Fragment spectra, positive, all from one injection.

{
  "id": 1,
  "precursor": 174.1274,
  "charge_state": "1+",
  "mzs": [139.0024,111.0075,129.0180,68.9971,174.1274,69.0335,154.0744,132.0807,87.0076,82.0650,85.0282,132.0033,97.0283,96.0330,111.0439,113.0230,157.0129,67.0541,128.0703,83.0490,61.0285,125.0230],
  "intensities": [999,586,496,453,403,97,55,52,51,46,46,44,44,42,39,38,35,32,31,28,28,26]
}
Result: Tentative composition C12H16N+. Much of the strong signal is not assigned to this ion. Elutes at 1.9 min.

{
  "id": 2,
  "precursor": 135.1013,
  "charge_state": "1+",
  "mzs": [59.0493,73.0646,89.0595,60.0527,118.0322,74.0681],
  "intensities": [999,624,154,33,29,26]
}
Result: [M+H]+ of C6H14O3, probably Diglyme, COCCOCCOC. Elutes at 2.0 min.
Assigned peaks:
  89.0595: C4H9O2+ (loss of C2H6O)
  73.0646: C4H9O+ (loss of C2H6O2)
  59.0493: C3H7O+ (loss of C3H8O2)
Possible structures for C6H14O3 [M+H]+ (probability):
  Diglyme, COCCOCCOC 0.71
  none of these 0.29

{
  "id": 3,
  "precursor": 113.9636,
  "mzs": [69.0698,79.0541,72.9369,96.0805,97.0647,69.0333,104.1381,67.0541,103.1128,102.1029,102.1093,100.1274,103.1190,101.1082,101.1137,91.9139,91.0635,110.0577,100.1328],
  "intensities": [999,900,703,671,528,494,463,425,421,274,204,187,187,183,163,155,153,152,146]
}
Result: Unknown. Elutes at 2.0 min.

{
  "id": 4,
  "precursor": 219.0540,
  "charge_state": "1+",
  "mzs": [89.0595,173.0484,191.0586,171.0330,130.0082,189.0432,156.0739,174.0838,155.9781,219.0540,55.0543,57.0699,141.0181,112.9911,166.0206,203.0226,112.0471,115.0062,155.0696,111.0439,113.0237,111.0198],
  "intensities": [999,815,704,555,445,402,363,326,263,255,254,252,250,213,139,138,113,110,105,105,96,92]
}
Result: Losses from the precursor: CO to 191.0586, CH2O to 189.0432, CH2O2 to 173.0484. By mass alone: 113.0237 C5H5O3+, 89.0595 C4H9O2+, 57.0699 C4H9+, 55.0543 C4H7+. Tentative formulas, best first: C6H11N4O3S+ 0.38. Elutes at 2.0 min.

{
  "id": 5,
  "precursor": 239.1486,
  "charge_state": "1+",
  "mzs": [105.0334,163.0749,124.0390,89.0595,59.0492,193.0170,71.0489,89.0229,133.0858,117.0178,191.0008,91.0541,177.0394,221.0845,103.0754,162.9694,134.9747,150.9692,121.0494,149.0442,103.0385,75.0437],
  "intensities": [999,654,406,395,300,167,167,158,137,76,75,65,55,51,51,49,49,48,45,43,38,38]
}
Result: Tentative composition C10H23O6+. Elutes at 2.0 min.
Assigned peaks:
  133.0858: C6H13O3+
  121.0494: C4H9O4+
  117.0178: C4H5O4+
  105.0334: C7H5O+
  103.0754: C5H11O2+
  91.0541: C7H7+
  89.0595: C4H9O2+
  89.0229: C3H5O3+
  71.0489: C4H7O+
  59.0492: C3H7O+
Possible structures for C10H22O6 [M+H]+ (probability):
  pentaethylene glycol, OCCOCCOCCOCCOCCO 0.21
  OCCOCC(COCCO)COCCO 0.03
  none of these 0.76

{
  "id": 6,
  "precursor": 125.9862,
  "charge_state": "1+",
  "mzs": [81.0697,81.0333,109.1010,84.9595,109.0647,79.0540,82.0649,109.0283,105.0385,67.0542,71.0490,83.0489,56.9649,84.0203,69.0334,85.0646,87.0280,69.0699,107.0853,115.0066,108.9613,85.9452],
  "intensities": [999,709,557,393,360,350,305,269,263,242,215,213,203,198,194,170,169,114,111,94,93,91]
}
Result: Unassigned. Elutes at 2.0 min.

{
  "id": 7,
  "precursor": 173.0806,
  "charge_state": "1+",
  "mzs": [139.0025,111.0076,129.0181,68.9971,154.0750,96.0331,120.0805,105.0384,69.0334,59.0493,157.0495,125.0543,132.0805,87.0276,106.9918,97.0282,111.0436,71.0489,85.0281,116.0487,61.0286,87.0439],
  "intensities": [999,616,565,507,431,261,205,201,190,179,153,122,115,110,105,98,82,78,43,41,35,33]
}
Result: By mass alone: 120.0805 C8H10N+, 59.0493 C3H7O+. Elutes at 2.0 min.

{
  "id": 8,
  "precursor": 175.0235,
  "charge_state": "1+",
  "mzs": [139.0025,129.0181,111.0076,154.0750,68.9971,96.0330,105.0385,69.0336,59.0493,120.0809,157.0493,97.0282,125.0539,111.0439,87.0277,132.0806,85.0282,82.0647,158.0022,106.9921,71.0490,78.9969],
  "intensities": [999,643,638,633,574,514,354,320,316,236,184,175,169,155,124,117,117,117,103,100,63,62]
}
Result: Losses from the precursor: 2 H2O to 139.0025, CH2O2 to 129.0181, CH2O2 + H2O to 111.0076. By mass alone: 111.0076 C5H3O3+, 85.0282 C4H5O2+, 69.0336 C4H5O+. Elutes at 2.1 min.

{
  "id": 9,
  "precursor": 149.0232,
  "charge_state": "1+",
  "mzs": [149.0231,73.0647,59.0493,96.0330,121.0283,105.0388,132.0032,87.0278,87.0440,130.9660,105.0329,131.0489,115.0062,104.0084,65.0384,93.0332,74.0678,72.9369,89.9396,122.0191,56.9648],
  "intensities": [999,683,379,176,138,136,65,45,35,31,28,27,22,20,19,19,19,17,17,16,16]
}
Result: Tentative composition C8H5O3+. Possibly formed in the source. Much of the strong signal is not assigned to this ion. Elutes at 2.1 min.

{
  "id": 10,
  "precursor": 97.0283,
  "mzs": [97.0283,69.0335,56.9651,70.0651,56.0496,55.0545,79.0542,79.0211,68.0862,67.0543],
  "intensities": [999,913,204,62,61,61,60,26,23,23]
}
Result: Ion C5H5O2+, likely [M+H]+ of C5H4O2; structure open. Elutes at 2.1 min.
Assigned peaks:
  97.0283: C5H5O2+ (precursor)
  69.0335: C4H5O+ (loss of CO)
Possible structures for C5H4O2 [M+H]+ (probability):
  Furfural, O=Cc1ccco1 0.09
  3-Furaldehyde, O=Cc1ccoc1 0.09
  4-Pyrone, O=c1ccocc1 0.03
  none of these 0.79

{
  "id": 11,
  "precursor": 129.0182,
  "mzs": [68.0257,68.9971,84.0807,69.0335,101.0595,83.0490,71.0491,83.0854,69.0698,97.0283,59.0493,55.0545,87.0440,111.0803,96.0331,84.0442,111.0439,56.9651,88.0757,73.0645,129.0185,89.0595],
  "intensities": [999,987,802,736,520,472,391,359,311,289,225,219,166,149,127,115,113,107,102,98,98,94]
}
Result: Losses from the precursor: C2H4O2 to 68.9971. Elutes at 2.1 min.

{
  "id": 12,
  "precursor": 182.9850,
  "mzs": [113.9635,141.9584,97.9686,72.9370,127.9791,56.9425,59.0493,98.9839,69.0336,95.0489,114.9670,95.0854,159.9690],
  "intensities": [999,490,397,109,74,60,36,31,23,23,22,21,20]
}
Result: Reads as inorganic or metal-containing ion. Elutes at 2.1 min.

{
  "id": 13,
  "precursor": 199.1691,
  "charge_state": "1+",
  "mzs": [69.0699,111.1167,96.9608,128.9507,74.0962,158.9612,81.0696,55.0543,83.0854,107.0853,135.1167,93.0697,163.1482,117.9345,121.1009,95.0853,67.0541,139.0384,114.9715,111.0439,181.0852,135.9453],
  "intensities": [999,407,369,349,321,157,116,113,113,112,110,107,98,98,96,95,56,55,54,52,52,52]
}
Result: Ion C12H23O2+, likely [M+H]+ of C12H22O2; structure open. Elutes at 2.1 min.
Assigned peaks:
  163.1482: C12H19+ (loss of 2 H2O)
  135.1167: C10H15+ (loss of C2H8O2)
  121.1009: C9H13+ (loss of C3H10O2)
  111.1167: C8H15+ (loss of C4H8O2)
  107.0853: C8H11+ (loss of C4H12O2)
  95.0853: C7H11+
  93.0697: C7H9+
  83.0854: C6H11+
  81.0696: C6H9+
  69.0699: C5H9+
  67.0541: C5H7+
  55.0543: C4H7+

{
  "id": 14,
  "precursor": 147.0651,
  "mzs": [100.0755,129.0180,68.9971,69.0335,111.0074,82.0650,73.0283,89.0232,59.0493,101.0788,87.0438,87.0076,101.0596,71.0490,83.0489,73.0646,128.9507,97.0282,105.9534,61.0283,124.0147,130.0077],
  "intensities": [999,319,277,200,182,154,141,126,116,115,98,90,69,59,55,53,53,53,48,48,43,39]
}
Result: Ion C6H11O4+, likely [M+H]+ of C6H10O4; structure open. Elutes at 2.1 min.

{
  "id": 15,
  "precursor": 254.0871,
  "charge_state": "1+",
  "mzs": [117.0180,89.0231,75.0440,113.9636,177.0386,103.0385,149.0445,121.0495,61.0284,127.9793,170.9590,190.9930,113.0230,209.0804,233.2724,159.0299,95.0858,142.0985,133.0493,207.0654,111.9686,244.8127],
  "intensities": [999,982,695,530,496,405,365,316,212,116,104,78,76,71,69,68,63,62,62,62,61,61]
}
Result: Tentative composition C8H16NO8+. Elutes at 2.1 min.
Assigned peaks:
  177.0386: C6H9O6+ (loss of C2H7NO2)
  149.0445: C5H9O5+
  133.0493: C5H9O4+
  121.0495: C4H9O4+
  117.0180: C4H5O4+
  113.0230: C5H5O3+
  103.0385: C4H7O3+
  95.0858: C7H11+
  89.0231: C3H5O3+
  75.0440: C3H7O2+
  61.0284: C2H5O2+

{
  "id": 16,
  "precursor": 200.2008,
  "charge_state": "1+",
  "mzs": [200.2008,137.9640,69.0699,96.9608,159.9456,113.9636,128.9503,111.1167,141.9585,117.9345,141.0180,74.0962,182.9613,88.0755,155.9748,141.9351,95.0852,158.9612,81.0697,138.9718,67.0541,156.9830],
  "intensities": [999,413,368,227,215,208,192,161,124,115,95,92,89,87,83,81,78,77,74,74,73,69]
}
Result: Tentative composition C12H26NO+. A better scan would help confirm this. Elutes at 2.1 min.

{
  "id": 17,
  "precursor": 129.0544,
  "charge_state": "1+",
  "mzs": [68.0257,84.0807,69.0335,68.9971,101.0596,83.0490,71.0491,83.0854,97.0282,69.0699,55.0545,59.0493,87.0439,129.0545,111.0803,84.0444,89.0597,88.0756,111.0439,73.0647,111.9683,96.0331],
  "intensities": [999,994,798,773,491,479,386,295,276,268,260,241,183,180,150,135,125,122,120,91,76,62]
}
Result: Losses from the precursor: CO to 101.0596, CH4O to 97.0282, CH2O2 to 83.0490, C2H4O2 to 69.0335. By mass alone: 89.0597 C4H9O2+, 87.0439 C4H7O2+, 84.0444 C4H6NO+, 69.0699 C5H9+, 59.0493 C3H7O+, 55.0545 C4H7+. Elutes at 2.1 min.

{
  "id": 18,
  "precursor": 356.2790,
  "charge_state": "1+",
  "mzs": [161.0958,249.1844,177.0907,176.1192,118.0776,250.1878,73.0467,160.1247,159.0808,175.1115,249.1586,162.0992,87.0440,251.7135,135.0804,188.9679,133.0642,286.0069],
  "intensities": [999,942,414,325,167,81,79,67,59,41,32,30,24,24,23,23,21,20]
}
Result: Tentatively 1,4-bis(2-tert-butylperoxypropan-2-yl)benzene, CC(C)(C)OOC(C)(C)c1ccc(C(C)(C)OOC(C)(C)C)cc1 (C20H34O4, [M+NH4]+). Elutes at 2.2 min.
Assigned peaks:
  177.0907: C11H13O2+
  176.1192: C12H16O+•
  175.1115: C12H15O+
  161.0958: C11H13O+
  159.0808: C11H11O+
  118.0776: C9H10+•
Possible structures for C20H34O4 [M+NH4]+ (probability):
  1,4-bis(2-tert-butylperoxypropan-2-yl)benzene, CC(C)(C)OOC(C)(C)c1ccc(C(C)(C)OOC(C)(C)C)cc1 0.57
  none of these 0.43

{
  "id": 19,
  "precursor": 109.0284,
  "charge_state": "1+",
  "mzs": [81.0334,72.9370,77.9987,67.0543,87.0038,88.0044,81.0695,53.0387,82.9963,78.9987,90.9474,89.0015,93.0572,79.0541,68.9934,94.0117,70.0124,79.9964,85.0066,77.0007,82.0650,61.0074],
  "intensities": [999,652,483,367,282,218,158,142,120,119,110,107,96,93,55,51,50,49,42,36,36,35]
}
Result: Ion formula C6H5O2+; adduct and structure open. Much of the strong signal is not assigned to this ion. Elutes at 2.2 min.

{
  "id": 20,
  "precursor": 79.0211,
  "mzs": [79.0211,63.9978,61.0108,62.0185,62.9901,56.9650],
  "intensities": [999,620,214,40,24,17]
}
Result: C2H6OS, seen as [M+H]+; assigned to Dimethyl sulfoxide, C[S+](C)[O-]. Elutes at 2.2 min.
Assigned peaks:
  79.0211: C2H7OS+ (precursor)
  61.0108: C2H5S+ (loss of H2O)
Possible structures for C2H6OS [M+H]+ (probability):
  Dimethyl sulfoxide, C[S+](C)[O-] 0.90
  none of these 0.10

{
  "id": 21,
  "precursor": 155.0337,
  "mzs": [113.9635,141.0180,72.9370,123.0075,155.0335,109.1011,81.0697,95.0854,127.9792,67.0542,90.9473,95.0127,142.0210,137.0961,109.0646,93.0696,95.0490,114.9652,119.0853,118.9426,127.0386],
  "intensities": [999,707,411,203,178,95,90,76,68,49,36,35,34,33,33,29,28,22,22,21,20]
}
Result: Ion formula C7H7O4+; adduct and structure open. Much of the strong signal is not assigned to this ion. Elutes at 2.2 min.

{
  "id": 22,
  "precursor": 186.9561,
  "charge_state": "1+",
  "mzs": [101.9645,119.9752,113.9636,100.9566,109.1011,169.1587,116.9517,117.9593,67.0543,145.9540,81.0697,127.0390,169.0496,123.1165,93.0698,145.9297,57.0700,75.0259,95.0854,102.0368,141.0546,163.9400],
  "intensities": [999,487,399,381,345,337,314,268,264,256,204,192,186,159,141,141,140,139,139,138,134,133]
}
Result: Reads as inorganic or metal-containing ion. Elutes at 2.2 min.

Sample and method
Organisms in the study include: Aspergillaceae sp., Meruliaceae sp.
MS platform: Q Exactive Plus
Material: unwetted wood shavings
Extract: 50/50 methanol/water
Study: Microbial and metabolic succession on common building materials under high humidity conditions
Tags: metabolomics, built environment, wood
Accession: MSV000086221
